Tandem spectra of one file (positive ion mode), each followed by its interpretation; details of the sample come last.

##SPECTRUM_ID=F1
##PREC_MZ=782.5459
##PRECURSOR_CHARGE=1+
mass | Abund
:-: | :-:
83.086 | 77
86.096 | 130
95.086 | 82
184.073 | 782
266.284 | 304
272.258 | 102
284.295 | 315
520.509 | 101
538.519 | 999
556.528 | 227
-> By mass alone: 95.086 C7H11+, 86.096 C5H12N+, 83.086 C6H11+. tR 9.5 min.

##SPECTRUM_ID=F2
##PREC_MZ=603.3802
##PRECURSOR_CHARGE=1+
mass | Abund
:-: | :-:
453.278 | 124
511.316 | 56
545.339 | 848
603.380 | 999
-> C40H52NaO3+; most likely C40H52O3 as [M+Na]+. No structure assigned. Another ion of the same compound would help confirm this. Estimated probability 0.71. tR 9.2 min.
Fragment ions: 511.316 C33H44NaO3+ (C7H8 lost); 603.380 C40H52NaO3+ (precursor)

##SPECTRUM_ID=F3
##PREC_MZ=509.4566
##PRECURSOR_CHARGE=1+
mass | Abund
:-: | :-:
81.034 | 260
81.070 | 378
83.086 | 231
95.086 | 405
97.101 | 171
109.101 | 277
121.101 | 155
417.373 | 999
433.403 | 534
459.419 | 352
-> Ion formula probably C32H61O4+. Another ion of the same compound would help confirm this. Estimated probability 0.56. tR 9.2 min.
Fragment ions: 81.034 C5H5O+; 81.070 C6H9+; 83.086 C6H11+; 95.086 C7H11+; 97.101 C7H13+; 109.101 C8H13+; 121.101 C9H13+; 433.403 C29H53O2+ (C3H8O2 lost); 459.419 C31H55O2+ (CH6O2 lost)

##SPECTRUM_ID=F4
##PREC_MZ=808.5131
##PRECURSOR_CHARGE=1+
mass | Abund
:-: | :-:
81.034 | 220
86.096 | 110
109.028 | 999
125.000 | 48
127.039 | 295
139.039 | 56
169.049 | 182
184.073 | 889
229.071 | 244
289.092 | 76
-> Ion formula probably C44H75NO10P+. Estimated probability 0.66. tR 9.5 min.
Fragment ions: 81.034 C5H5O+; 86.096 C5H12N+; 109.028 C6H5O2+; 125.000 C2H6O4P+; 127.039 C6H7O3+; 139.039 C7H7O3+; 169.049 C8H9O4+; 184.073 C5H15NO4P+; 229.071 C10H13O6+

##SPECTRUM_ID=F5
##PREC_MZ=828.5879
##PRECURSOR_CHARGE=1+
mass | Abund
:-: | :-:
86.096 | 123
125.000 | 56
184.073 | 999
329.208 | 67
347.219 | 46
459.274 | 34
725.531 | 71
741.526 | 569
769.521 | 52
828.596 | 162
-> Ion formula probably C47H84NNaO7P+. This spectrum alone may not be enough to confirm it. Estimated probability 0.50. tR 9.4 min.
Fragment ions: 86.096 C5H12N+; 347.219 C19H32NaO4+; 828.596 C47H84NNaO7P+ (precursor)

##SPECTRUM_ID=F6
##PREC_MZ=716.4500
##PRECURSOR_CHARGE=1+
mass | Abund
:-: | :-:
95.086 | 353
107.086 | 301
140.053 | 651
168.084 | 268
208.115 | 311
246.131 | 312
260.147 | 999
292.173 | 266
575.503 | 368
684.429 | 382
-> By mass alone: 107.086 C8H11+, 95.086 C7H11+. tR 9.3 min.

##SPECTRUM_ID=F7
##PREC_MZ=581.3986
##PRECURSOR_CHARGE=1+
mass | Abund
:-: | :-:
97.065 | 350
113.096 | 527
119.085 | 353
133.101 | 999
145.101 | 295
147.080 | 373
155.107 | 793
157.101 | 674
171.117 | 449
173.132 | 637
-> Ion formula probably C40H53O3+. Estimated probability 0.76. tR 9.2 min.
Fragment ions: 97.065 C6H9O+; 113.096 C7H13O+; 119.085 C9H11+; 133.101 C10H13+; 145.101 C11H13+; 147.080 C10H11O+; 155.107 C9H15O2+; 157.101 C12H13+; 171.117 C13H15+; 173.132 C13H17+

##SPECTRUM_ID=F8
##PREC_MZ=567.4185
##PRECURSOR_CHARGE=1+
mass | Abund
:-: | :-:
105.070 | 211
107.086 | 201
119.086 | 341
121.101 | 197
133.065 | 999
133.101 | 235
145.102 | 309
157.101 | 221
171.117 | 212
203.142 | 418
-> [M+H]+ of C40H54O2; a weak lead is 4'-hydroxyechinenone, CC(C=CC=C(C)C=CC1=C(C)C(=O)CCC1(C)C)=CC=CC=C(C)C=CC=C(C)C=CC1=C(C)C(O)CCC1(C)C or something close to it. Likely class: Prenol lipids. Estimated probability 0.51. tR 9.6 min.
Fragment ions: 105.070 C8H9+; 107.086 C8H11+; 119.086 C9H11+; 121.101 C9H13+; 133.065 C9H9O+; 133.101 C10H13+; 145.102 C11H13+; 157.101 C12H13+; 171.117 C13H15+; 203.142 C14H19O+
Chance of each structure for C40H54O2 [M+H]+: 3'-Hydroxyechinenone, CC(C=CC=C(C)C=CC1=C(C)CC(O)CC1(C)C)=CC=CC=C(C)C=CC=C(C)C=CC1=C(C)C(=O)CCC1(C)C, p=0.17; 4'-hydroxyechinenone, CC(C=CC=C(C)C=CC1=C(C)C(=O)CCC1(C)C)=CC=CC=C(C)C=CC=C(C)C=CC1=C(C)C(O)CCC1(C)C, p=0.10; CC(C=CC=C(C)C=CC1=C(C)C(=O)CCC1(C)C)=CC=CC=C(C)C=CC=C(C)C=CC1=C(C)CCC(O)C1(C)C, p=0.04; something else, p=0.69

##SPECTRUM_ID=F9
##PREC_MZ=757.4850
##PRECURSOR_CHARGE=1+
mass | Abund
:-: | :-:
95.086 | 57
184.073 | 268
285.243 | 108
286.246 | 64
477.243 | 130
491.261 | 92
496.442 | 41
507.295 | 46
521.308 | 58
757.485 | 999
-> By mass alone: 95.086 C7H11+. tR 9.5 min.

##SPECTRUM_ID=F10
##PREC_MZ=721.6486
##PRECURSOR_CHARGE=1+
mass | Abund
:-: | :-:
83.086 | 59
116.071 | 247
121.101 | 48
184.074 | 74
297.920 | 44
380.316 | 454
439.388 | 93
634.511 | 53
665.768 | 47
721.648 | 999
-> By mass alone: 121.101 C9H13+, 116.071 C5H10NO2+, 83.086 C6H11+. tR 9.5 min.

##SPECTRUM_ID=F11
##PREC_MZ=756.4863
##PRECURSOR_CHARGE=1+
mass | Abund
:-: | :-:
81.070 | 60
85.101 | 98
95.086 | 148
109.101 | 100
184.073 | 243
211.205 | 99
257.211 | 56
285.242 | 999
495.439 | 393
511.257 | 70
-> Ranked ion formulas (unconfirmed): C40H70NO12+ 0.09. By mass alone: 109.101 C8H13+, 95.086 C7H11+, 85.101 C6H13+, 81.070 C6H9+. tR 9.6 min.

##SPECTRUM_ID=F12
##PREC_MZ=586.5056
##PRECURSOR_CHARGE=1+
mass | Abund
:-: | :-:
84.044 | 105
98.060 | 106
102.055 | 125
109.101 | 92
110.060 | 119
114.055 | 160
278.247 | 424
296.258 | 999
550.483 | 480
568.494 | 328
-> Tentatively the lipid Cer 34:1;O5 (C34H67NO6, [M+H]+). Estimated probability 0.79. tR 9.2 min.
Fragment ions: 84.044 C4H6NO+; 98.060 C5H8NO+; 102.055 C4H8NO2+; 109.101 C8H13+; 110.060 C6H8NO+; 114.055 C5H8NO2+; 278.247 C18H32NO+; 296.258 C18H34NO2+; 550.483 C34H64NO4+ (2 H2O lost); 568.494 C34H66NO5+ (H2O lost)

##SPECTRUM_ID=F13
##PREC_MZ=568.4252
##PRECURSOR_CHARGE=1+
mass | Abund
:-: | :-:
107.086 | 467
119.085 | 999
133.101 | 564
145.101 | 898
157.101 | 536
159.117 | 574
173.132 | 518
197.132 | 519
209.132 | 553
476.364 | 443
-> Ranked ion formulas (unconfirmed): C38H54N3O+ 0.21. By mass alone: 173.132 C13H17+, 159.117 C12H15+, 157.101 C12H13+, 145.101 C11H13+, 133.101 C10H13+, 119.085 C9H11+, 107.086 C8H11+. tR 9.4 min.

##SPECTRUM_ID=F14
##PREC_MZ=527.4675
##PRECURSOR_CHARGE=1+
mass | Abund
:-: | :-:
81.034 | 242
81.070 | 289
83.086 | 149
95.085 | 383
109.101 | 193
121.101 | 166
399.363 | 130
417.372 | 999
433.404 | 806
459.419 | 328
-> C32H63O5+; most likely C32H62O5 as [M+H]+. No structure assigned. A better scan would help confirm this. Estimated probability 0.70. tR 9.2 min.
Fragment ions: 81.034 C5H5O+; 81.070 C6H9+; 83.086 C6H11+; 95.085 C7H11+; 109.101 C8H13+; 121.101 C9H13+; 433.404 C29H53O2+ (C3H10O3 lost); 459.419 C31H55O2+ (CH8O3 lost)

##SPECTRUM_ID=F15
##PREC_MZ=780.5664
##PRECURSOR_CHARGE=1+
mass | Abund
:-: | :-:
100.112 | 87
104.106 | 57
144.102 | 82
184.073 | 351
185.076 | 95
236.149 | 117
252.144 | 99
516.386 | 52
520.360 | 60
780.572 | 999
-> By mass alone: 144.102 C7H14NO2+, 104.106 C5H14NO+, 100.112 C6H14N+. Commonly read as 104.106 (choline), though other structures fit. tR 9.6 min.

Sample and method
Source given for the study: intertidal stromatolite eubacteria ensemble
MS platform: Q Exactive
Preparation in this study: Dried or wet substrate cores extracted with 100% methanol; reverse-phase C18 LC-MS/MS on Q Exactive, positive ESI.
Setting: Middle of pool
Core depth: top
Time: day 2
Method: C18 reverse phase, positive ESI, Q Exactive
Material: stromatolite substrate core
Extract: methanol (100%)
Study: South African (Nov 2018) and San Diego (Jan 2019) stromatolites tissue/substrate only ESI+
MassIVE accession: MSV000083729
